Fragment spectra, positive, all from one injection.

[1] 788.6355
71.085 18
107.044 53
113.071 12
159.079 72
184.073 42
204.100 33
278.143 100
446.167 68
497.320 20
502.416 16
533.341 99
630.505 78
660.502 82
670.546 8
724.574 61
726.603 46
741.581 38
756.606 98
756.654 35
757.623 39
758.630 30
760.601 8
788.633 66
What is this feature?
Precursor loses CH4O to 756.606. By mass alone: 113.071 C5H9N2O+, 71.085 C5H11+. Retention time: 12.8 min.

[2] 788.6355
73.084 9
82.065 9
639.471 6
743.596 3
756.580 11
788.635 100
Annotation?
Ion formula probably C46H87NNaO7+. This ion alone may not settle the call. Retention time: 12.8 min.

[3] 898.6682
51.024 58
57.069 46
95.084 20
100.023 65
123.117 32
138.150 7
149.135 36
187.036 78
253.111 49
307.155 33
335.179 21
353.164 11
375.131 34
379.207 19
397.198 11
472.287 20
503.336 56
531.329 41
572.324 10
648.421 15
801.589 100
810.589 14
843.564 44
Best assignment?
By mass alone: 123.117 C9H15+, 95.084 C7H11+. Retention time: 12.8 min.

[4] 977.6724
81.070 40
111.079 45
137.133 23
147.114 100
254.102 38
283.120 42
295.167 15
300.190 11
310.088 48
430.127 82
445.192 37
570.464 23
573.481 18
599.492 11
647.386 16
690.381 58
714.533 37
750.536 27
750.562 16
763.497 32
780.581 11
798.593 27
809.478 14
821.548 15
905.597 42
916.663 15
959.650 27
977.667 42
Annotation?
By mass alone: 137.133 C10H17+, 81.070 C6H9+. Retention time: 12.8 min.

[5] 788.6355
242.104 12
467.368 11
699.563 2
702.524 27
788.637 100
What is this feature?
Ion formula probably C46H87NNaO7+. This ion alone may not settle the call. Retention time: 12.8 min.

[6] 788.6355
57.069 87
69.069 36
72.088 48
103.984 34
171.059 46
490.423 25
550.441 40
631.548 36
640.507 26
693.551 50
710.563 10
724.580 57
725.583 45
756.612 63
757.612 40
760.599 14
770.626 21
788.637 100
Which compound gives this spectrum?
Precursor loses C2H4 to 760.599. By mass alone: 69.069 C5H9+, 57.069 C4H9+. Retention time: 12.7 min.

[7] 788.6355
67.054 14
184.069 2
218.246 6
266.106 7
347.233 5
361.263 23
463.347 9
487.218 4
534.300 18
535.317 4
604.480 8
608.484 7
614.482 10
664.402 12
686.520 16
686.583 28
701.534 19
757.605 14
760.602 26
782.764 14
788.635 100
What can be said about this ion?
Ion formula probably C46H87NNaO7+. This ion alone may not settle the call. Retention time: 12.8 min.

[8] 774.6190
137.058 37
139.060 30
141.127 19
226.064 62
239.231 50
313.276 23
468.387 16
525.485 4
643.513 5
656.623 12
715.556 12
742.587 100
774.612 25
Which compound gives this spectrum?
Precursor loses CH4O to 742.587. By mass alone: 141.127 C9H17O+. Retention time: 12.7 min.

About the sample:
Species: Tunicata
Acquired on: 6545 Q-TOF LC/MS
Preparation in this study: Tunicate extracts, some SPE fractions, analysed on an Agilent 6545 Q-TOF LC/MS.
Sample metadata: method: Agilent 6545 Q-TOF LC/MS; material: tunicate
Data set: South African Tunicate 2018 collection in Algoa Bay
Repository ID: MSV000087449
